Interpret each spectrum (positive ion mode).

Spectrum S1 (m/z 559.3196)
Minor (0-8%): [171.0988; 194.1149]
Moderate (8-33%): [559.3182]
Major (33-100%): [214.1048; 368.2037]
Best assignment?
Formula candidates: C25H48N2NaO10+, score 0.14. Retention 13.7 min.

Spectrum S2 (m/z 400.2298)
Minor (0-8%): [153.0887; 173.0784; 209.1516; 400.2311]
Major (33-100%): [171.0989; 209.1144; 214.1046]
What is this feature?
Formula candidates: C18H35NNaO7+, score 0.46. Retention 13.7 min.

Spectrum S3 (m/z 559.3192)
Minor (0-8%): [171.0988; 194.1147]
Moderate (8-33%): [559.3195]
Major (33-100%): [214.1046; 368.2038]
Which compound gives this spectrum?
Unassigned. Retention 13.7 min.

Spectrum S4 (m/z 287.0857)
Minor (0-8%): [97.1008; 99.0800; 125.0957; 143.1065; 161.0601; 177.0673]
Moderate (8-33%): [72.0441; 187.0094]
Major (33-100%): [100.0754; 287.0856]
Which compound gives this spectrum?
By mass alone: 100.0754 C5H10NO+, 72.0441 C3H6NO+. Retention 13.8 min.

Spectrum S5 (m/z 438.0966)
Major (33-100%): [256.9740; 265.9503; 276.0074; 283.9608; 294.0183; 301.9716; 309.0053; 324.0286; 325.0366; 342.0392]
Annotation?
Formula candidates: C18H20N3O8S+, score 0.47. Retention 13.9 min.

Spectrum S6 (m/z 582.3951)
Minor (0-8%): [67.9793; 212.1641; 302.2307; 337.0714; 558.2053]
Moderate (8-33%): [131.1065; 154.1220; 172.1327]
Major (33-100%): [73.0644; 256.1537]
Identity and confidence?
By mass alone: 172.1327 C9H18NO2+, 154.1220 C9H16NO+, 131.1065 C7H15O2+, 73.0644 C4H9O+. Retention 14.1 min.

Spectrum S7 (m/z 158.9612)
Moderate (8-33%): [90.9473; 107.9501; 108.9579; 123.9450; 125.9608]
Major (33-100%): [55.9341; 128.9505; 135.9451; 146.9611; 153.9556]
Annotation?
Likely inorganic or metal-containing ion. Estimated probability 0.80. Retention 14.1 min.

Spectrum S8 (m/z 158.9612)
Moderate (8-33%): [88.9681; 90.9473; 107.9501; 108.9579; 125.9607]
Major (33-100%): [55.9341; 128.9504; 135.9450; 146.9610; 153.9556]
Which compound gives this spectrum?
Likely inorganic or metal-containing ion. Estimated probability 0.80. Retention 14.2 min.

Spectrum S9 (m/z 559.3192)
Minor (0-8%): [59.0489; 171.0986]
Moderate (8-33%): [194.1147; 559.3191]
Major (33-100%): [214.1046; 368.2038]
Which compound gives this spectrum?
No annotation. Retention 14.2 min.

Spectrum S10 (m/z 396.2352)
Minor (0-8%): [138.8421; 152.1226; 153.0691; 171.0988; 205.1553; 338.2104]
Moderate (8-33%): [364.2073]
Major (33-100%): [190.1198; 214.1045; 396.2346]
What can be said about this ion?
Ion C19H35NNaO6+, likely [M+Na]+ of C19H35NO6; structure open. Estimated probability 0.74. Retention 14.2 min.
Fragment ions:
  396.2346 C19H35NNaO6+ precursor
  214.1045 C8H17NNaO4+ (loss of C11H18O2)
  205.1553 C12H22NaO+ (loss of C7H13NO5)
  190.1198 C10H17NNaO+
  171.0988 C7H16NaO3+
  153.0691 C12H9+

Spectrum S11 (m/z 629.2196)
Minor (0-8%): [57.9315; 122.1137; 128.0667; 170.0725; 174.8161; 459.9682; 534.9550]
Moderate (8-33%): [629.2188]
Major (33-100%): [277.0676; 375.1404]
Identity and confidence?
Tentative composition C30H38NaO13+. Estimated probability 0.70. Retention 14.3 min.
Fragment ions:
  629.2188 C30H38NaO13+ precursor
  375.1404 C18H24NaO7+
  277.0676 C12H14NaO6+
Possible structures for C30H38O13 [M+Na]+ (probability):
  Bruceanol C, COC(=O)C12OCC34C(CC5C(C)=CC(=O)C(O)C5(C)C3C(O)C1O)OC(=O)C(OC(=O)C=C(C)C(C)(C)OC(C)=O)C24: 11%
  none of these: 89%

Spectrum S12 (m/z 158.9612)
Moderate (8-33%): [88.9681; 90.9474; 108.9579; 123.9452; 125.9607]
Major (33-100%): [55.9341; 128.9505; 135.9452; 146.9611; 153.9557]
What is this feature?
Likely inorganic or metal-containing ion. Estimated probability 0.80. Retention 14.3 min.

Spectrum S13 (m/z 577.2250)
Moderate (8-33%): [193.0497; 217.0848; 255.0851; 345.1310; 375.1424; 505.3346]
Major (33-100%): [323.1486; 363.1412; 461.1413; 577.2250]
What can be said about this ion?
Ion C27H38NaO12+, likely [M+Na]+ of C27H38O12; structure open. Estimated probability 0.89. Retention 14.4 min.
Fragment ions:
  577.2250 C27H38NaO12+ precursor
  461.1413 C21H26NaO10+ (loss of C6H12O2)
  375.1424 C20H23O7+
  363.1412 C17H24NaO7+
  345.1310 C17H22NaO6+
  323.1486 C17H23O6+
  255.0851 C12H15O6+
  217.0848 C13H13O3+
  193.0497 C10H9O4+

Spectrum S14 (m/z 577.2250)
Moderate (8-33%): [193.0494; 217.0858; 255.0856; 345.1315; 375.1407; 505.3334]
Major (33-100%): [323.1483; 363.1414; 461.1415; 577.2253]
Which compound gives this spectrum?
Ion C27H38NaO12+, likely [M+Na]+ of C27H38O12; structure open. Estimated probability 0.90. Retention 14.4 min.
Fragment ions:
  577.2253 C27H38NaO12+ precursor
  461.1415 C21H26NaO10+ (loss of C6H12O2)
  375.1407 C18H24NaO7+
  363.1414 C17H24NaO7+
  345.1315 C19H21O6+
  323.1483 C17H23O6+
  255.0856 C12H15O6+
  217.0858 C13H13O3+
  193.0494 C10H9O4+

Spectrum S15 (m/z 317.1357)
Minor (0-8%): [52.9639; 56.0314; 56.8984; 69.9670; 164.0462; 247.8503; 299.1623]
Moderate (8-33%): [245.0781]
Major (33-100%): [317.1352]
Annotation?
Tentative composition C16H22NaO5+. Estimated probability 0.82. Retention 14.4 min.
Fragment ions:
  317.1352 C16H22NaO5+ precursor
  245.0781 C12H14NaO4+ (loss of C4H8O)
  164.0462 C9H8O3+•

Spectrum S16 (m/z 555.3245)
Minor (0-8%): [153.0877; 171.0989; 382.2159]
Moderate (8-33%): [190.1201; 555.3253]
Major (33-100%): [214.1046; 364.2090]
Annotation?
Ion C26H48N2NaO9+, likely [M+Na]+ of C26H48N2O9; structure open. Estimated probability 0.85. Retention 14.5 min.
Fragment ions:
  555.3253 C26H48N2NaO9+ precursor
  364.2090 C18H31NNaO5+ (loss of C8H17NO4)
  214.1046 C8H17NNaO4+
  190.1201 C10H17NNaO+
  171.0989 C7H16NaO3+

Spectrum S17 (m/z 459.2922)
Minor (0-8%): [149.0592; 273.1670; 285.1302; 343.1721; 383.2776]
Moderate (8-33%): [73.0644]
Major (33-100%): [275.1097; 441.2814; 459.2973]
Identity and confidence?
Ion C22H44NaO8+, likely [M+Na]+ of C22H44O8; structure open. Estimated probability 0.82. Retention 14.5 min.
Fragment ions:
  459.2973 C22H44NaO8+ precursor
  441.2814 C22H42NaO7+ (loss of H2O)
  343.1721 C15H28NaO7+ (loss of C7H16O)
  285.1302 C12H22NaO6+ (loss of C10H22O2)
  275.1097 C10H20NaO7+ (loss of C12H24O)
  273.1670 C12H26NaO5+ (loss of C10H18O3)
  149.0592 C9H9O2+
  73.0644 C4H9O+

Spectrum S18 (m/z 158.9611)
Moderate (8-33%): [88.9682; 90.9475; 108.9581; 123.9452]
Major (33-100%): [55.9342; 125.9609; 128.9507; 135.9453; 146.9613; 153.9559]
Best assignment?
Likely inorganic or metal-containing ion. Estimated probability 0.80. Retention 14.5 min.

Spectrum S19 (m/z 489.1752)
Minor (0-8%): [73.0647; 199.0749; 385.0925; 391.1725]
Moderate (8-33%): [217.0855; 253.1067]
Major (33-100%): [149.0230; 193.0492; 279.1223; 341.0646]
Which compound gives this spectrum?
Ion C25H29O10+, likely [M+H]+ of C25H28O10; structure open. Class: Benzene and substituted derivatives. Estimated probability 0.85. Retention 14.5 min.
Fragment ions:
  341.0646 C18H13O7+ (loss of C7H16O3)
  279.1223 C15H19O5+
  253.1067 C13H17O5+
  217.0855 C13H13O3+
  199.0749 C13H11O2+
  193.0492 C10H9O4+
  149.0230 C8H5O3+

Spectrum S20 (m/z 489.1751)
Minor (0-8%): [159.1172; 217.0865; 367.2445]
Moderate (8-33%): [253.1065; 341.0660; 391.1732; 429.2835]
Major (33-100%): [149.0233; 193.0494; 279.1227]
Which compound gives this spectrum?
Ion C25H29O10+, likely [M+H]+ of C25H28O10; structure open. Estimated probability 0.83. Retention 14.6 min.
Fragment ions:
  391.1732 C21H27O7+ (loss of C4H2O3)
  341.0660 C18H13O7+ (loss of C7H16O3)
  279.1227 C15H19O5+
  253.1065 C13H17O5+
  217.0865 C13H13O3+
  193.0494 C10H9O4+
  159.1172 C12H15+
  149.0233 C8H5O3+

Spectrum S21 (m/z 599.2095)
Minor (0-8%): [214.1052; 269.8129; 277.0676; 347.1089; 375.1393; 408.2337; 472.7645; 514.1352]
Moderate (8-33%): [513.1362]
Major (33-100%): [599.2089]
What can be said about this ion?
Tentative composition C29H36NaO12+. A better scan would help confirm this. Estimated probability 0.79. Retention 14.6 min.
Fragment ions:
  599.2089 C29H36NaO12+ precursor
  513.1362 C24H26NaO11+ (loss of C5H10O)
  347.1089 C16H20NaO7+
  277.0676 C12H14NaO6+

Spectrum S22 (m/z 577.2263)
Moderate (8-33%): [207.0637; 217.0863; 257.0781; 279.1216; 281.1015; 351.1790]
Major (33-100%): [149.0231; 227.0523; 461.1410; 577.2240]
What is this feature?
Tentative composition C27H38NaO12+. A better scan would help confirm this. Estimated probability 0.73. Retention 14.6 min.
Fragment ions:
  577.2240 C27H38NaO12+ precursor
  461.1410 C21H26NaO10+ (loss of C6H12O2)
  351.1790 C19H27O6+
  281.1015 C14H17O6+
  279.1216 C15H19O5+
  257.0781 C13H14NaO4+
  227.0523 C8H12NaO6+
  217.0863 C13H13O3+
  149.0231 C8H5O3+

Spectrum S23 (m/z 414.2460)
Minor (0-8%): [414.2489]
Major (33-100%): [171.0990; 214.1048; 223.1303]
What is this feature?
Formula candidates: C19H37NNaO7+, score 0.47. Retention 14.6 min.

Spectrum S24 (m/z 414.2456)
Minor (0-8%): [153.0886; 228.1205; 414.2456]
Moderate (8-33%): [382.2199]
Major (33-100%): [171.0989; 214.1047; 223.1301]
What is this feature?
Formula candidates: C19H37NNaO7+, score 0.55. If right, neutral C19H37NO7, [M+Na]+. Under C19H37NNaO7+: main product ions: 382.2199 C18H33NNaO6+, 223.1301 C11H20NaO3+, 214.1047 C8H17NNaO4+, 171.0989 C7H16NaO3+. Retention 14.7 min.

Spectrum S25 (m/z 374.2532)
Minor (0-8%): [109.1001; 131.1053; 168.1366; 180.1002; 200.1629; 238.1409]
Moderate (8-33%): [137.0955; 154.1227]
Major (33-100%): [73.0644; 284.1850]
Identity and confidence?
Ion C19H36NO6+, likely [M+H]+ of C19H35NO6; structure open. Estimated probability 0.86. Retention 14.7 min.
Fragment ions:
  284.1850 C15H26NO4+ (loss of C4H10O2)
  154.1227 C9H16NO+
  137.0955 C9H13O+
  109.1001 C8H13+
  73.0644 C4H9O+

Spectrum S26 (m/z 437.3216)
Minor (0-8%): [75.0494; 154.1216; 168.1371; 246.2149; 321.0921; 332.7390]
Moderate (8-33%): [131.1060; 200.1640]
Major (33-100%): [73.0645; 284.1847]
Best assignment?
By mass alone: 131.1060 C7H15O2+, 73.0645 C4H9O+. Formula candidates: C21H45N2O7+, score 0.16. Retention 14.8 min.

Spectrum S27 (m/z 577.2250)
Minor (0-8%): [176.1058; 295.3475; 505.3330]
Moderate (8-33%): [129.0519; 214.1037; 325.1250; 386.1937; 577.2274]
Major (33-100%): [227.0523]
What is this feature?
Ion C27H38NaO12+, likely [M+Na]+ of C27H38O12; structure open. Estimated probability 0.90. Retention 14.8 min.
Fragment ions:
  577.2274 C27H38NaO12+ precursor
  386.1937 C19H30O8+•
  325.1250 C14H22NaO7+
  227.0523 C8H12NaO6+
  129.0519 C4H10NaO3+

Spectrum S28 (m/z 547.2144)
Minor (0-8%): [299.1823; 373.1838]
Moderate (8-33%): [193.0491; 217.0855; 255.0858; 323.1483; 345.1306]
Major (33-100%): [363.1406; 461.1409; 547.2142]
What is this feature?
Ion C26H36NaO11+, likely [M+Na]+ of C26H36O11; structure open. Estimated probability 0.90. Retention 14.9 min.
Fragment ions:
  547.2142 C26H36NaO11+ precursor
  461.1409 C21H26NaO10+ (loss of C5H10O)
  363.1406 C17H24NaO7+ (loss of C9H12O4)
  345.1306 C17H22NaO6+
  323.1483 C17H23O6+
  299.1823 C14H28NaO5+
  255.0858 C12H15O6+
  217.0855 C13H13O3+
  193.0491 C10H9O4+

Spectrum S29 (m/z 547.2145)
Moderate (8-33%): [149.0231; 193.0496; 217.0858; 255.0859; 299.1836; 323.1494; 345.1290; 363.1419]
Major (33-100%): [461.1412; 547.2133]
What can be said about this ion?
Ion C26H36NaO11+, likely [M+Na]+ of C26H36O11; structure open. Estimated probability 0.89. Retention 15.0 min.
Fragment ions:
  547.2133 C26H36NaO11+ precursor
  461.1412 C21H26NaO10+ (loss of C5H10O)
  345.1290 C17H22NaO6+
  323.1494 C17H23O6+
  255.0859 C12H15O6+
  217.0858 C13H13O3+
  193.0496 C10H9O4+
  149.0231 C8H5O3+

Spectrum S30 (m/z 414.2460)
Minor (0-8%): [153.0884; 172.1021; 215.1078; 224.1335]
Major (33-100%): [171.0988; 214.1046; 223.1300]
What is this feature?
Formula candidates: C19H37NNaO7+, score 0.39. Retention 15.0 min.

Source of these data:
Mass spectrometer: Q Exactive
Run type: blank
Title: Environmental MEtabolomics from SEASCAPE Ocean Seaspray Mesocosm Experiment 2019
